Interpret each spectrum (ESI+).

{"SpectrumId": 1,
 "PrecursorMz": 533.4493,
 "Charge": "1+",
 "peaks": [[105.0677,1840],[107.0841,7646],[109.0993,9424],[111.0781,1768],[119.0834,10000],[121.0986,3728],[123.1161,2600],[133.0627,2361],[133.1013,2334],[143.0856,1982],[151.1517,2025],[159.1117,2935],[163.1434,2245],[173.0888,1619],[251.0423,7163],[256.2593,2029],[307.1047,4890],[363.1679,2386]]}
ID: Small ions: 123.1161 C9H15+, 107.0841 C8H11+. Elutes at 626 s. Energy setting: 40.

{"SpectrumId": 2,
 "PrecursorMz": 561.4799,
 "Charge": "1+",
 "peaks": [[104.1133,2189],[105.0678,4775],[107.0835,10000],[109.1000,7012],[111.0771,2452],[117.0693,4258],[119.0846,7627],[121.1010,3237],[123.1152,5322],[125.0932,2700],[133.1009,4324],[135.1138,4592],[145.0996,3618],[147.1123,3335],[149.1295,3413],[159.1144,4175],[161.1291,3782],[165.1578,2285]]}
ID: Tentative composition C36H65O4+. This scan alone may not settle the call. Some main peaks are unassigned, so the spectrum may be mixed. Elutes at 628 s. Energy setting: 42.

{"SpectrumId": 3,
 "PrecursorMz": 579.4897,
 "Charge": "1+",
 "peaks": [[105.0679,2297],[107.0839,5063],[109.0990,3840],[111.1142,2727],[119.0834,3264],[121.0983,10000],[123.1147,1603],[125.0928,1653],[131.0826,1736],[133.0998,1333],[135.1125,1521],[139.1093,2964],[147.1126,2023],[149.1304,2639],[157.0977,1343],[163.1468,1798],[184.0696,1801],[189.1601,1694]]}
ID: Small ions: 163.1468 C12H19+, 149.1304 C11H17+, 133.0998 C10H13+, 107.0839 C8H11+. Elutes at 628 s. Energy setting: 43.9.

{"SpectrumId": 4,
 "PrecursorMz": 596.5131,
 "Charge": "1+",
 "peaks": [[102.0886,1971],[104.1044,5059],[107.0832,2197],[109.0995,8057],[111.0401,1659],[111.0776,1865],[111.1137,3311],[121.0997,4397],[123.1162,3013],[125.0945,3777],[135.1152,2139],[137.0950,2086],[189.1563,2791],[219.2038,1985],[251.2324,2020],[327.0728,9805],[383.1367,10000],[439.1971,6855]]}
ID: Small ions: 135.1152 C10H15+, 123.1162 C9H15+, 121.0997 C9H13+, 109.0995 C8H13+. Elutes at 629 s. Energy setting: 45.

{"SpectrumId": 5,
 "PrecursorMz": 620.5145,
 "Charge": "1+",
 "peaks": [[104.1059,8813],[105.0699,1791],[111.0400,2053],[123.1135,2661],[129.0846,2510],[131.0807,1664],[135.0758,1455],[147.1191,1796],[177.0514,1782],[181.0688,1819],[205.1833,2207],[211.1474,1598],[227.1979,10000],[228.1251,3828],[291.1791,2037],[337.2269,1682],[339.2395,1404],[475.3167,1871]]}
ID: Small ions: 105.0699 C8H9+, 104.1059 C5H14NO+. Often a marker: 104.1059 (choline); isomers are possible. Elutes at 637 s. Energy setting: 47.

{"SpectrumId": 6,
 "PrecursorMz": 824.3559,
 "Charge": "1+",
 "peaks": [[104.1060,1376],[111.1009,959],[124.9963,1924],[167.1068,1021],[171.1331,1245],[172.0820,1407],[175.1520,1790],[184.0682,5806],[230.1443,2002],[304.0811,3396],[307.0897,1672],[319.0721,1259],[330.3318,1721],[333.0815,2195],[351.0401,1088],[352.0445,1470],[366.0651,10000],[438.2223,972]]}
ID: Small ions: 104.1060 C5H14NO+. Elutes at 638 s. Energy setting: 63.

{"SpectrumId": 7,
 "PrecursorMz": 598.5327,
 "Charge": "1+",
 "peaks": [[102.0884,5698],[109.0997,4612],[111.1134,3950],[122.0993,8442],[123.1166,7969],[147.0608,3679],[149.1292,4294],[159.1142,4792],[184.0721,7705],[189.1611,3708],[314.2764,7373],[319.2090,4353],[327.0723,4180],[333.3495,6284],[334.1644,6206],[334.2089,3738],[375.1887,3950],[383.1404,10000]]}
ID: Small ions: 123.1166 C9H15+, 109.0997 C8H13+. Elutes at 641 s. Energy setting: 45.

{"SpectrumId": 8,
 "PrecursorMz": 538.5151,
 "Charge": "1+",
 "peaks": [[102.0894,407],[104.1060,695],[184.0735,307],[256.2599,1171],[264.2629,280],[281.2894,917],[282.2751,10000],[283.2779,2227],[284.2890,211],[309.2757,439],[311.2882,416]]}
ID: Tentative composition C34H68NO3+. This ion alone may not settle the call. Some main peaks are unassigned, so the spectrum may be mixed. Elutes at 642 s. Energy setting: 41.

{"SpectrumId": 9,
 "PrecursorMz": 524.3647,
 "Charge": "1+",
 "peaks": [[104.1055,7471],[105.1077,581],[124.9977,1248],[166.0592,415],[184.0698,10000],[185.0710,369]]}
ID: The ion is C26H55NO7P+. This scan alone may not settle the call. Elutes at 646 s. Energy setting: 39.

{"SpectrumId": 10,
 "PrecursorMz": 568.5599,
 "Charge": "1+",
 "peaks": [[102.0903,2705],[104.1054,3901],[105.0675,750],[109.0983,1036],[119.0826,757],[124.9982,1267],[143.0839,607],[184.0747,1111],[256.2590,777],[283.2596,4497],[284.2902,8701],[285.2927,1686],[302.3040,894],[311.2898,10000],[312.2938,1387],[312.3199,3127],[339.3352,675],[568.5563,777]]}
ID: Small ions: 143.0839 C11H11+, 104.1054 C5H14NO+. Often a marker: 104.1054 (choline); isomers are possible. Elutes at 646 s. Energy setting: 43.

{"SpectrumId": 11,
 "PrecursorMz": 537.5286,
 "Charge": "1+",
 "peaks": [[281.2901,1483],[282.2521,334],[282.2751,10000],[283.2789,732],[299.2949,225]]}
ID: The ion is C34H69N2O2+. This scan alone may not settle the call. Some main peaks are unassigned, so the spectrum may be mixed. Elutes at 646 s. Energy setting: 41.

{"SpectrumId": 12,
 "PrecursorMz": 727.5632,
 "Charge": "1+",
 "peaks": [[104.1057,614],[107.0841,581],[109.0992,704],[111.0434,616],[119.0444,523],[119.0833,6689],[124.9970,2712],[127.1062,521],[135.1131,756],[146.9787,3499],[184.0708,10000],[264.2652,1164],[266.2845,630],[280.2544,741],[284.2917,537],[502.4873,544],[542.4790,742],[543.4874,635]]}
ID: Small ions: 111.0434 C6H7O2+, 107.0841 C8H11+, 104.1057 C5H14NO+. Elutes at 649 s. Energy setting: 56.

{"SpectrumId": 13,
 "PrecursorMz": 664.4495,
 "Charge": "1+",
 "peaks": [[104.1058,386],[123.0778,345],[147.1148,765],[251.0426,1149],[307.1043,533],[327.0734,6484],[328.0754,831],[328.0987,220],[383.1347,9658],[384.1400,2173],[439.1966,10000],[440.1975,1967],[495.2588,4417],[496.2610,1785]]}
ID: The ion is C42H64O4P+. What was isolated is the M+1 isotope of that ion. Elutes at 652 s. Energy setting: 51.

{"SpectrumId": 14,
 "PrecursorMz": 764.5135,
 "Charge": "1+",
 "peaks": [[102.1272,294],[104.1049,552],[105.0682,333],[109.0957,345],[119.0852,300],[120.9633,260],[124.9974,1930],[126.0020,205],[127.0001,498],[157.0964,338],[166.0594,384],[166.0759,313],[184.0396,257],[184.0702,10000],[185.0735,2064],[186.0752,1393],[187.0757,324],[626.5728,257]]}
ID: The ion is C43H75NO8P+. This scan alone may not settle the call. Elutes at 652 s. Energy setting: 58.7.

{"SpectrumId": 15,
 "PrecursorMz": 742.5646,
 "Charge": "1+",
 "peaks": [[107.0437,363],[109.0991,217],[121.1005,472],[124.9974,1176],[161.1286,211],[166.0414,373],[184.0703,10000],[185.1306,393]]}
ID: The ion is C42H81NO7P+. This scan alone may not settle the call. Elutes at 663 s. Energy setting: 57.

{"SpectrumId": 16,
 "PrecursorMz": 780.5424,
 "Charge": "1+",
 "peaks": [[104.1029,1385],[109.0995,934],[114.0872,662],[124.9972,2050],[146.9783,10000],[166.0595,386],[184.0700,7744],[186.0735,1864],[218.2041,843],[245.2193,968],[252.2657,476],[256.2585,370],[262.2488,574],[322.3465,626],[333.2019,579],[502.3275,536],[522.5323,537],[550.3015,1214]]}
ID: Tentative composition C42H80NNaO8P+. This ion alone may not settle the call. Elutes at 689 s. Energy setting: 60.

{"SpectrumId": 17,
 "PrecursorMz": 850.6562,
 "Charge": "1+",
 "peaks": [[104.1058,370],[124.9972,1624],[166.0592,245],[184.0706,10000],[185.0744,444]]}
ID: Tentative composition C50H93NO7P+. Elutes at 696 s. Energy setting: 66.

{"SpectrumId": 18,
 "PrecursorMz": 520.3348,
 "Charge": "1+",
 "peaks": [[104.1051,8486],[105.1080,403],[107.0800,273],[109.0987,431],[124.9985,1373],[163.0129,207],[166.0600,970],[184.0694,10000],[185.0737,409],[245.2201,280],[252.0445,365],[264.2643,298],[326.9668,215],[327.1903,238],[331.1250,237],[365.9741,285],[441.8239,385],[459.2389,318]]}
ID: Tentative composition C26H51NO7P+. This spectrum alone may not be enough to confirm it. Elutes at 701 s. Energy setting: 39.

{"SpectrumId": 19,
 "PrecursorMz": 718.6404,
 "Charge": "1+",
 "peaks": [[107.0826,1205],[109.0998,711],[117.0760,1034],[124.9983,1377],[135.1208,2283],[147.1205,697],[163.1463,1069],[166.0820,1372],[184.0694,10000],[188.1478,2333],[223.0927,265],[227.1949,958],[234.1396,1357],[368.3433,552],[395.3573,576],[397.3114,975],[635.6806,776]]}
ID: Small ions: 163.1463 C12H19+, 109.0998 C8H13+. Elutes at 706 s. Energy setting: 55.

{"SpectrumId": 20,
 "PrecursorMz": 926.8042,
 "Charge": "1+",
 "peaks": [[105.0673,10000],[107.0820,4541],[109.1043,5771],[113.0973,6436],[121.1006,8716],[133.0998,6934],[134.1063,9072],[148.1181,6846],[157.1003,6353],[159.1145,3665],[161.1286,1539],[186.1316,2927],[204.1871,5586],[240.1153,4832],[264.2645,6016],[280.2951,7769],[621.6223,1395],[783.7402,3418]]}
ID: Tentative composition C59H108NO6+. This scan alone may not settle the call. Elutes at 706 s. Energy setting: 72.

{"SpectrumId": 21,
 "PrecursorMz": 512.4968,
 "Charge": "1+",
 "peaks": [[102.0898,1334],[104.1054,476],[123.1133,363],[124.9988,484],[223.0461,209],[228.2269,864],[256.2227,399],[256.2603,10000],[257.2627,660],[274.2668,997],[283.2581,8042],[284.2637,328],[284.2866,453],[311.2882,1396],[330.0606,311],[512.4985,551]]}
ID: Tentative composition C32H66NO3+. This scan alone may not settle the call. Elutes at 707 s. Energy setting: 39.

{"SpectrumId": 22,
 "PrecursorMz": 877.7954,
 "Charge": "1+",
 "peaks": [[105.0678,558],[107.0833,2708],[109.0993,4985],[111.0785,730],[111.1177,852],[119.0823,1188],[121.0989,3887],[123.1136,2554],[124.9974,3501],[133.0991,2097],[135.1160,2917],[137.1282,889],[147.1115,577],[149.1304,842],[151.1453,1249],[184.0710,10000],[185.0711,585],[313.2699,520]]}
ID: Small ions: 149.1304 C11H17+, 147.1115 C6H15N2O2+, 135.1160 C10H15+. Elutes at 713 s. Energy setting: 68.

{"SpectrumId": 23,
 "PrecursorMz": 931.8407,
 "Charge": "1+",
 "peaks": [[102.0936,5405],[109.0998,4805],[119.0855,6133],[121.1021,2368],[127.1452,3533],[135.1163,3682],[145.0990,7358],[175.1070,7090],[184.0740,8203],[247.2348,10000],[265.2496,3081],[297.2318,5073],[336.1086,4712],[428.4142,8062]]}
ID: Small ions: 145.0990 C11H13+, 135.1163 C10H15+, 119.0855 C9H11+, 109.0998 C8H13+. Elutes at 716 s. Energy setting: 72.

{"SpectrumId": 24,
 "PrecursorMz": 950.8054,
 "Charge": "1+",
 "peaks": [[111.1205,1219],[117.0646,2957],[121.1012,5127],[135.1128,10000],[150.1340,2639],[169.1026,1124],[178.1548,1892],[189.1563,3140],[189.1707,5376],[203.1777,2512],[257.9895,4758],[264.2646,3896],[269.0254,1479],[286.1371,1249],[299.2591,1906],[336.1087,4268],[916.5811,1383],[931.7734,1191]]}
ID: The ion is C59H109NNaO6+. This ion alone may not settle the call. Elutes at 716 s. Energy setting: 73.6.

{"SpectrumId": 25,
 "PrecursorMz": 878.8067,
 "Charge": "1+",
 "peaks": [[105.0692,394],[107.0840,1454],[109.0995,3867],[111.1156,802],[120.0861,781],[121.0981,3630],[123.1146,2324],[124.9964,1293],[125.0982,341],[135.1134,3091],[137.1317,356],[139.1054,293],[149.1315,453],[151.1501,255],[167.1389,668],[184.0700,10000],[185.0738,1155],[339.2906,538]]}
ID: Small ions: 111.1156 C8H15+, 109.0995 C8H13+, 107.0840 C8H11+. Elutes at 719 s. Energy setting: 68.

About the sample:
Species: Homo sapiens
Mass spectrometer: Agilent 6550 QTOF
Sample metadata: method: RPLC positive mode; material: follicular fluid; sample source: Follicular fluid; fertility status: Control
Study: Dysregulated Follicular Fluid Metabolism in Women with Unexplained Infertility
